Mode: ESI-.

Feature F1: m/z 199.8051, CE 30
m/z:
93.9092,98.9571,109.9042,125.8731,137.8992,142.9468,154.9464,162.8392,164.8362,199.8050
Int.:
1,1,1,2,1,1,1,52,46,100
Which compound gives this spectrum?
Reads as inorganic or metal-containing ion. RT = 458 s

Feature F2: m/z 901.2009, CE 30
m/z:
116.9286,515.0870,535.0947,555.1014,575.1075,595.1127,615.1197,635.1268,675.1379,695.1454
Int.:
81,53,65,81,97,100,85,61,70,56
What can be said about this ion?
No formula scored well. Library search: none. RT = 351 s

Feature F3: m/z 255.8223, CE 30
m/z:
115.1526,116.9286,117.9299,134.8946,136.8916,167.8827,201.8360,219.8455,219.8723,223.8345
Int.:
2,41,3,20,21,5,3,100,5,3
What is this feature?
Reads as inorganic or metal-containing ion. RT = 303 s

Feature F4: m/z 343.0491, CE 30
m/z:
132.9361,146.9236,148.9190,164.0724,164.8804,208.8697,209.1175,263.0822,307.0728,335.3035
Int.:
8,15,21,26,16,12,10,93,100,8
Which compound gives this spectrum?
Neutral losses: HCl to 307.0728. Likely Flazin, O=C(O)c1cc2c([nH]c3ccccc32)c(-c2ccc(CO)o2)n1 (C17H12N2O4, [M+Cl]-). This ion alone may not settle the call. RT = 259 s

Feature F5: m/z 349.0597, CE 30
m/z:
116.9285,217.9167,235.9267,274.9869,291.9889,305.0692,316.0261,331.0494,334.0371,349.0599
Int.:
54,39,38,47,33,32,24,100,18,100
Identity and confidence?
Neutral losses: H2O to 331.0494, CO2 to 305.0692. No formula scored well. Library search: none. RT = 333 s

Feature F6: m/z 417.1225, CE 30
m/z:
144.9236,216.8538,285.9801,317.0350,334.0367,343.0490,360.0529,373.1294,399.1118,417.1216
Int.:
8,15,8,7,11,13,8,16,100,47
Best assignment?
Neutral losses: H2O to 399.1118. Tentative formulas, best first: C20H22FN4OS2-, score 0.79; C21H22ClN2O5-, score 0.08. Top candidate: [M-H]- of C20H23FN4OS2. Assuming C20H22FN4OS2-: fragment formulas: 399.1118 C20H20FN4S2-, 343.0490 C16H12FN4S2-. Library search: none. RT = 392 s

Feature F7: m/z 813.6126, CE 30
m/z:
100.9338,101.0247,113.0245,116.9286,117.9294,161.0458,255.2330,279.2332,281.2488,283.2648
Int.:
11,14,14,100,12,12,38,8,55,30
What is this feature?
By mass alone: 161.0458 C6H9O5-, 113.0245 C5H5O3-, 101.0247 C4H5O3-. No formula scored well. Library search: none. RT = 400 s

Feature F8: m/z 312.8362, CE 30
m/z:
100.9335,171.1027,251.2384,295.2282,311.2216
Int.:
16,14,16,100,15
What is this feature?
Reads as inorganic or metal-containing ion. A better scan would help confirm this. The spectrum may be mixed. RT = 299 s

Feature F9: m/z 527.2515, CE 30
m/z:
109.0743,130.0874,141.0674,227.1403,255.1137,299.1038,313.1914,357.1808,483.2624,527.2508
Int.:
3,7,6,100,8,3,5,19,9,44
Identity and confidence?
Main product ions: 483.2624 C26H35N4O5-, 255.1137 C15H15N2O2-, 227.1403 C11H19N2O3-. C27H35N4O7-; most likely C27H36N4O7 as [M-H]-. No structure assigned. RT = 260 s

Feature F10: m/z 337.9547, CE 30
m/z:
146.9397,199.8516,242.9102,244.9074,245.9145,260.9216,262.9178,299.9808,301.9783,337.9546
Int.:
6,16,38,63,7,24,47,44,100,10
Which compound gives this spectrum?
Reads as inorganic or metal-containing ion. RT = 289 s

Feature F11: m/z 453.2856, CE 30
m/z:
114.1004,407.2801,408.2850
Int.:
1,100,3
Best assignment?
Neutral losses: CH2O2 to 407.2801. The ion is C25H41O7-. Likely class: Steroids and steroid derivatives. RT = 272 s

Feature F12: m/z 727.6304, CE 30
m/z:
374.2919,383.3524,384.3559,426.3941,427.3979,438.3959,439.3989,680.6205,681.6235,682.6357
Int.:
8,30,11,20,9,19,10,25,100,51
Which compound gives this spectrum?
Neutral losses: CH2O2 to 681.6235. The ion is C43H84NO7-. Likely class: Sphingolipids. The selected precursor is its M+1 isotope peak. RT = 400 s

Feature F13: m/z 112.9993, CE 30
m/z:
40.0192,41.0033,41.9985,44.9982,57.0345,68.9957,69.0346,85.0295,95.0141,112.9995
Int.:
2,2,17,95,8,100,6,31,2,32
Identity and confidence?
Peaks explained: 44.9982 CHO2-, 41.9985 CNO-. C3HN2O3-; most likely C3H2N2O3 as [M-H]-. No structure assigned. The spectrum may be mixed. RT = 279 s

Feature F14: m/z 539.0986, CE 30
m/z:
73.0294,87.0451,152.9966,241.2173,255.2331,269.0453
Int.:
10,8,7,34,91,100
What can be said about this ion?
Fragment formulas: 269.0453 C15H9O5-, 73.0294 C3H5O2-. The ion is C30H19O10-. Much of the strong signal is not assigned to this ion. RT = 267 s

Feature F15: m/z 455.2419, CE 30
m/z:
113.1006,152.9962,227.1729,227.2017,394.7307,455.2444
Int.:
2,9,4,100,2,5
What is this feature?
Assigned ions: 227.2017 C14H27O2-, 152.9962 C3H6O5P-. Tentatively the lipid LPG 14:0 (C20H41O9P, [M-H]-). RT = 264 s

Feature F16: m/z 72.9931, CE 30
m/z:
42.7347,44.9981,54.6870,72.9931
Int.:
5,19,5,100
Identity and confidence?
Neutral losses: CO to 44.9981. The ion is C2HO3-. This ion alone may not settle the call. RT = 479 s

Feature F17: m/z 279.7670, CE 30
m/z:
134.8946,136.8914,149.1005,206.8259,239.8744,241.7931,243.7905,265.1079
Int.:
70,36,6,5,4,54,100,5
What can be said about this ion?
Reads as inorganic or metal-containing ion. RT = 269 s

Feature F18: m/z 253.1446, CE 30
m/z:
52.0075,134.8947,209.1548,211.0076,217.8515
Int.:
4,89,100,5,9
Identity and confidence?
Neutral losses: CO2 to 209.1548. C14H21O4-; most likely C14H22O4 as [M-H]-. No structure assigned. The spectrum may be mixed. RT = 297 s.
Structure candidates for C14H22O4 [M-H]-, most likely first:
14% C=C1C(=O)OC(CCCCCCCC)C1C(=O)O
86% something else

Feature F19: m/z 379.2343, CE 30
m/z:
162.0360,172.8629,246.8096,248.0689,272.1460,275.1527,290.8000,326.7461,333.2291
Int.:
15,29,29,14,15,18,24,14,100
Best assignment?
Neutral losses: CH2O2 to 333.2291. The ion is C18H35O8-. A better scan would help confirm this. RT = 465 s

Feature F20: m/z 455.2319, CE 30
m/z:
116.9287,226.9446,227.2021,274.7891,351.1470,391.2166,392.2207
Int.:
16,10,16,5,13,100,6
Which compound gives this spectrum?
Neutral losses: CH2O2 + H2O to 391.2166. Tentative formulas, best first: C22H36N2O6P-, score 0.19. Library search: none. RT = 395 s

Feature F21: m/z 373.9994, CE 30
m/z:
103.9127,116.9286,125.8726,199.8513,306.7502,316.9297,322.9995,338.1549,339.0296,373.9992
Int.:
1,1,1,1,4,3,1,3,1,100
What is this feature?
Reads as inorganic or metal-containing ion. RT = 334 s

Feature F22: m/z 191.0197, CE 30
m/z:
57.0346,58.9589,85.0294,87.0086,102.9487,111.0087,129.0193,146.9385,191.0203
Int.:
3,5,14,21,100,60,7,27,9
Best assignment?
Peaks explained: 129.0193 C5H5O4-, 111.0087 C5H3O3-, 87.0086 C3H3O3-, 85.0294 C4H5O2-. The ion is C6H7O7-. Much of the strong signal is not assigned to this ion. The spectrum may be mixed. RT = 363 s

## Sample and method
Species: Lacticaseibacillus casei
MS platform: Thermo Orbitrap Exploris 120
Method: negative ion mode, reversed phase
Treatment: hydrogen peroxide oxidative stress
Medium: MRS
Genotype: evolved strain
Time: 2 hours
Material: bacterial cells
Dose: 1.5 mM
Study: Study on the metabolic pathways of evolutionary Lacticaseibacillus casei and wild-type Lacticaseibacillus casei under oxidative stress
